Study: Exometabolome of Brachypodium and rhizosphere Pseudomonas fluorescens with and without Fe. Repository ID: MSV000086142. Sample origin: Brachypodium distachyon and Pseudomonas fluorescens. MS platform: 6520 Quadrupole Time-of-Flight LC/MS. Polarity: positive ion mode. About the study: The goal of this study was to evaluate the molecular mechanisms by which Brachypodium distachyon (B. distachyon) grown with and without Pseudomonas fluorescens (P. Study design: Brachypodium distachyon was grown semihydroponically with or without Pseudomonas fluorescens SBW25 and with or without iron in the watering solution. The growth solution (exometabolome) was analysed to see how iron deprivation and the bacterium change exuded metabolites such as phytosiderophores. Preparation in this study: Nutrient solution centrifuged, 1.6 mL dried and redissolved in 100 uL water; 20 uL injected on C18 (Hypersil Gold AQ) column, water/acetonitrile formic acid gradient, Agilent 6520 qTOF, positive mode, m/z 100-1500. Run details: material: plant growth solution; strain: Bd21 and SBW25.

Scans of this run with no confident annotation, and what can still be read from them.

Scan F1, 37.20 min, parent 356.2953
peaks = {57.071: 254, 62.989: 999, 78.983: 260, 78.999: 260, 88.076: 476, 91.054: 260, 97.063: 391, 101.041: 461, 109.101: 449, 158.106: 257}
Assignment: By mass alone: 109.101 C8H13+, 91.054 C7H7+, 88.076 C4H10NO+. Tentative formulas, best first: C21H42NOS+ 0.39.

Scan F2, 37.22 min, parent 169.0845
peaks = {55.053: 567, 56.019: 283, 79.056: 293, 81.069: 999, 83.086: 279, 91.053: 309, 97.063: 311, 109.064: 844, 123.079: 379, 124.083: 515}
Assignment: Ion C9H13O3+, likely [M+H]+ of C9H12O3; structure open. (p = 0.81).
Peak formulas, by exact mass: 55.053 C4H7+ | 81.069 C6H9+ (C3H4O3 lost) | 91.053 C7H7+ (C2H6O3 lost) | 97.063 C6H9O+ (C3H4O2 lost) | 109.064 C7H9O+ (C2H4O2 lost) | 123.079 C8H11O+ (CH2O2 lost)

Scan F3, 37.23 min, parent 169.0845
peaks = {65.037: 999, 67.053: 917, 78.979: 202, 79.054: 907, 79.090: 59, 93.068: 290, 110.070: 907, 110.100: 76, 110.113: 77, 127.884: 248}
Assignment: Ion C9H13O3+, likely [M+H]+ of C9H12O3; structure open. Some main peaks are unassigned, so the spectrum may be mixed.

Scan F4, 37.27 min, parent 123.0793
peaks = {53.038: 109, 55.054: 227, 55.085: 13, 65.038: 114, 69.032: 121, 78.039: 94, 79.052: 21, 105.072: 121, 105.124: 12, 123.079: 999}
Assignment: Ion C8H11O+, likely [M+H]+ of C8H10O; structure open. (p = 0.78).
Candidates for C8H10O [M+H]+, with the chance of each: 5-Hepten-3-yn-2-one, 6-methyl- (9CI), CC(=O)C#CC=C(C)C (8%) | 3-prop-2-ynylcyclopent-2-en-1-ol, C#CCC1=CC(O)CC1 (7%) | 2,5-dimethylphenol, Cc1ccc(C)c(O)c1 (6%) | other (79%)
Peak formulas, by exact mass: 53.038 C4H5+ (C4H6O lost) | 55.054 C4H7+ (C4H4O lost) | 65.038 C5H5+ (C3H6O lost) | 69.032 C4H5O+ (C4H6 lost) | 123.079 C8H11O+ precursor

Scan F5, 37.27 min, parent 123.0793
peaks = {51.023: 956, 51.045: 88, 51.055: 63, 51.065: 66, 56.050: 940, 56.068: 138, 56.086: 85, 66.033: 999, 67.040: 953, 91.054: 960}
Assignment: Ion C8H11O+, likely [M+H]+ of C8H10O; structure open. Some main peaks are unassigned, so the spectrum may be mixed.

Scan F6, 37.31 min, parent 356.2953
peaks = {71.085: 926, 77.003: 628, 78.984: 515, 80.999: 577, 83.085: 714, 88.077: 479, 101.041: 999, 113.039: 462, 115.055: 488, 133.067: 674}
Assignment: By mass alone: 83.085 C6H11+, 71.085 C5H11+. Tentative formulas, best first: C21H42NOS+ 0.09.

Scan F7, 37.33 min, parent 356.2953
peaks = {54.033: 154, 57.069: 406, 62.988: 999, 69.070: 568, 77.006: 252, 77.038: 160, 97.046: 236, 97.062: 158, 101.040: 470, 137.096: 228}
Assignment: By mass alone: 137.096 C9H13O+, 77.038 C6H5+, 69.070 C5H9+, 57.069 C4H9+, 54.033 C3H4N+.

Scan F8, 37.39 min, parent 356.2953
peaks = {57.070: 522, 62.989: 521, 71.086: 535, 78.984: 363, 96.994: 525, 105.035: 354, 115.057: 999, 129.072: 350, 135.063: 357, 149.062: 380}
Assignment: By mass alone: 71.086 C5H11+, 57.070 C4H9+.

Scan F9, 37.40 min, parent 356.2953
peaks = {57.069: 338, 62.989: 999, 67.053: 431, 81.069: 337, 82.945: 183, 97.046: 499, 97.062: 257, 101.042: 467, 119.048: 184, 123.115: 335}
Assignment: By mass alone: 123.115 C9H15+, 81.069 C6H9+, 67.053 C5H7+, 57.069 C4H9+.

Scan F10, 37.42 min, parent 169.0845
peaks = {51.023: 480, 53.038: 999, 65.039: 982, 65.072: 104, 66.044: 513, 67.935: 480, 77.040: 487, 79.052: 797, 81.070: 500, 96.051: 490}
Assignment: Ion formula C9H13O3+; adduct and structure open. A better scan would help confirm this.

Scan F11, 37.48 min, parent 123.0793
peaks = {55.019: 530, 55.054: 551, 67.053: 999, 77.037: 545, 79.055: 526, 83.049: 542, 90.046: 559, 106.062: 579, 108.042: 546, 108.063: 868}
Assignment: Ion formula C8H11O+; adduct and structure open. Some main peaks are unassigned, so the spectrum may be mixed.

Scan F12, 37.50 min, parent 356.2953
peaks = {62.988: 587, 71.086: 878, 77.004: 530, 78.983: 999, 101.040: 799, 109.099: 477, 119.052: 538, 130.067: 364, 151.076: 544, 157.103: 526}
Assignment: By mass alone: 71.086 C5H11+.

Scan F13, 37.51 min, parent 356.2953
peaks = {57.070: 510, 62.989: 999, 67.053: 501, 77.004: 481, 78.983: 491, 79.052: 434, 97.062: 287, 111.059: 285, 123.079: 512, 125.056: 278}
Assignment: By mass alone: 67.053 C5H7+, 57.070 C4H9+. Tentative formulas, best first: C21H42NOS+ 0.40.

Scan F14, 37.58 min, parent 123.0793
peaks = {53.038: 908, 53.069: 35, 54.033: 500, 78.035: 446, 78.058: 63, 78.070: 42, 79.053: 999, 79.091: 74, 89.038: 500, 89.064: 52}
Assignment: Ion C8H11O+, likely [M+H]+ of C8H10O; structure open. (p = 0.81).
Peak formulas, by exact mass: 53.038 C4H5+ (C4H6O lost) | 79.053 C6H7+ (C2H4O lost) | 89.038 C7H5+ (CH6O lost)

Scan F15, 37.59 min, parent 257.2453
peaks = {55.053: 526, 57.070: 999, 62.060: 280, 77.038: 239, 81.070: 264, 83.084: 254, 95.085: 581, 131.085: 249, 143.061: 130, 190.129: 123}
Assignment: Ion C16H33O2+, likely [M+H]+ of C16H32O2; structure open. (p = 0.86).
Peak formulas, by exact mass: 55.053 C4H7+ | 57.070 C4H9+ | 81.070 C6H9+ | 83.084 C6H11+ | 95.085 C7H11+

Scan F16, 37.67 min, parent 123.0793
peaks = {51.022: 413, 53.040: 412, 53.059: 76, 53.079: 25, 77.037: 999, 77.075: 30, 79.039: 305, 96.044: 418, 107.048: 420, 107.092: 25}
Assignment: Ion C8H11O+, likely [M+H]+ of C8H10O; structure open. (p = 0.89).
Candidates for C8H10O [M+H]+, with the chance of each: 3,4-Xylenol, Cc1ccc(O)cc1C (17%) | 2-Ethylphenol, CCc1ccccc1O (7%) | 2,6-Xylenol, Cc1cccc(C)c1O (6%) | other (70%)
Peak formulas, by exact mass: 51.022 C4H3+ (C4H8O lost) | 77.037 C6H5+ (C2H6O lost) | 107.048 C7H7O+ (CH4 lost)

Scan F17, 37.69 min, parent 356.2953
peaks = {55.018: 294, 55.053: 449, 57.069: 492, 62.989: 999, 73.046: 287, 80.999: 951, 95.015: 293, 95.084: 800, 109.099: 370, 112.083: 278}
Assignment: By mass alone: 95.084 C7H11+, 57.069 C4H9+, 55.053 C4H7+, 55.018 C3H3O+.

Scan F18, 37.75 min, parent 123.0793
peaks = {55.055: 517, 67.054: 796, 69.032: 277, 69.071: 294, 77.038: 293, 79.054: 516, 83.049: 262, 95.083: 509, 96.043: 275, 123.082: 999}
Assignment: Mass differences fit CO to 95.083, C2H6O to 77.038. By mass alone: 79.054 C6H7+, 77.038 C6H5+, 67.054 C5H7+.

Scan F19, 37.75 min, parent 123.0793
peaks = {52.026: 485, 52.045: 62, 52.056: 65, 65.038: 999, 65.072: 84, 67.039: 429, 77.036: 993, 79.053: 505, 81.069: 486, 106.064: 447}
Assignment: Ion C8H11O+, likely [M+H]+ of C8H10O; structure open. Some main peaks are unassigned, so the spectrum may be mixed.

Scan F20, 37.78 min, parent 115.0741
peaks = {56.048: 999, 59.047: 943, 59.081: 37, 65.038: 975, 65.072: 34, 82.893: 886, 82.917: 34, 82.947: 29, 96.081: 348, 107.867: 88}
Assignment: Ion C6H11O2+, likely [M+H]+ of C6H10O2; structure open. Some main peaks are unassigned, so the spectrum may be mixed.

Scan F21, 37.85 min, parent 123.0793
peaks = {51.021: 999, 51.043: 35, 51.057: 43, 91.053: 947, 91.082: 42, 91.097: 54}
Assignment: Tentative composition C8H11O+. A better scan would help confirm this. Some main peaks are unassigned, so the spectrum may be mixed.

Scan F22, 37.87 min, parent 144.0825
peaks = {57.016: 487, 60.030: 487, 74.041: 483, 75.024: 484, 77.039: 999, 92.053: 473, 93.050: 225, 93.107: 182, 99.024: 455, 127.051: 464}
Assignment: Tentative composition C7H14NS+. A better scan would help confirm this. Some main peaks are unassigned, so the spectrum may be mixed.

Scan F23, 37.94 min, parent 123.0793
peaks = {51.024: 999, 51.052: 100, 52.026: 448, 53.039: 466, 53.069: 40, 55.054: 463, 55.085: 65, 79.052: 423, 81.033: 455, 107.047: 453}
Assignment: Ion formula C8H11O+; adduct and structure open. A better scan would help confirm this.

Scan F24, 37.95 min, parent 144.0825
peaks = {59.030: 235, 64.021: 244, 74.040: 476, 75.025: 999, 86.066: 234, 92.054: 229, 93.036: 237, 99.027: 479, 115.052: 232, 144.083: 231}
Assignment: Ion C7H14NS+, likely [M+H]+ of C7H13NS; structure open.

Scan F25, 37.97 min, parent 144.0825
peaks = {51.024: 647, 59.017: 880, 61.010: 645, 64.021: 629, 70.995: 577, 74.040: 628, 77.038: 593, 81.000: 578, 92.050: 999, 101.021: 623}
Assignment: Tentative composition C7H14NS+. A better scan would help confirm this. Some main peaks are unassigned, so the spectrum may be mixed.

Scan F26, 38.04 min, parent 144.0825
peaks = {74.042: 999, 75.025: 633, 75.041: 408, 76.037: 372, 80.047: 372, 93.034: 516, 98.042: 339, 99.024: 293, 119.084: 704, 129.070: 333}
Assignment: Tentative composition C7H14NS+. A better scan would help confirm this. Some main peaks are unassigned, so the spectrum may be mixed.

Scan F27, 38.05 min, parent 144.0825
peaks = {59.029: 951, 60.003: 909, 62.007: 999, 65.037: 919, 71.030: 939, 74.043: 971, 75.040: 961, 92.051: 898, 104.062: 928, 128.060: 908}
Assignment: Tentative composition C7H14NS+. A better scan would help confirm this. Some main peaks are unassigned, so the spectrum may be mixed.

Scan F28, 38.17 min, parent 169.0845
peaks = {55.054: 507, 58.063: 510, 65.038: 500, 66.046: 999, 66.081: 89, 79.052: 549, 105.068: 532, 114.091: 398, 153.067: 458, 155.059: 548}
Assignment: Tentative composition C9H13O3+. Some main peaks are unassigned, so the spectrum may be mixed.

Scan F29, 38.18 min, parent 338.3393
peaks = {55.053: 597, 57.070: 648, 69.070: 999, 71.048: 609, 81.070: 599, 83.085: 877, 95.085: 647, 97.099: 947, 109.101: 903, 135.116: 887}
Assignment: Ion C22H44NO+, likely [M+H]+ of C22H43NO; structure open. (p = 0.93).
Peak formulas, by exact mass: 55.053 C4H7+ | 57.070 C4H9+ | 69.070 C5H9+ | 71.048 C4H7O+ | 81.070 C6H9+ | 83.085 C6H11+ | 95.085 C7H11+ | 97.099 C7H13+ | 109.101 C8H13+ | 135.116 C10H15+

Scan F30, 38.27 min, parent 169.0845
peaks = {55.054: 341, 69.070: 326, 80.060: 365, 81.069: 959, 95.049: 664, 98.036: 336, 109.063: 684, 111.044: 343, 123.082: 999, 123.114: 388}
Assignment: Ion C9H13O3+, likely [M+H]+ of C9H12O3; structure open. (p = 0.81).
Peak formulas, by exact mass: 55.054 C4H7+ | 69.070 C5H9+ | 81.069 C6H9+ (C3H4O3 lost) | 95.049 C6H7O+ (C3H6O2 lost) | 109.063 C7H9O+ (C2H4O2 lost) | 111.044 C6H7O2+ (C3H6O lost)

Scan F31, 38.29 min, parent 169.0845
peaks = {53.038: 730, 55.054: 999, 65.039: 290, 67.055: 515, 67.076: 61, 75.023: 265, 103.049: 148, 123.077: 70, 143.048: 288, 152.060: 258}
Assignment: Ion C9H13O3+, likely [M+H]+ of C9H12O3; structure open. (p = 0.73).
Peak formulas, by exact mass: 53.038 C4H5+ | 55.054 C4H7+ | 65.039 C5H5+

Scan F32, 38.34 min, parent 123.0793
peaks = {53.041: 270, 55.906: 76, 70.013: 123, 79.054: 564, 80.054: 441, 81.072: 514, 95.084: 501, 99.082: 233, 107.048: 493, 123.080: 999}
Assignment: Ion formula C8H11O+; adduct and structure open.

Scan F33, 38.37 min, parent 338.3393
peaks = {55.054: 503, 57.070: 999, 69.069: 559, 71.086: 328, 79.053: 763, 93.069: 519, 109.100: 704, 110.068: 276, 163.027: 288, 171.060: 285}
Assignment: Tentative composition C22H44NO+.

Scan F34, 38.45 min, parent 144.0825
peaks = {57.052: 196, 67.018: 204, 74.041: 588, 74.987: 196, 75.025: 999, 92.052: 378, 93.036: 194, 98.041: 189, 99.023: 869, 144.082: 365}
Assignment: Mass differences fit C2H6O to 98.041.
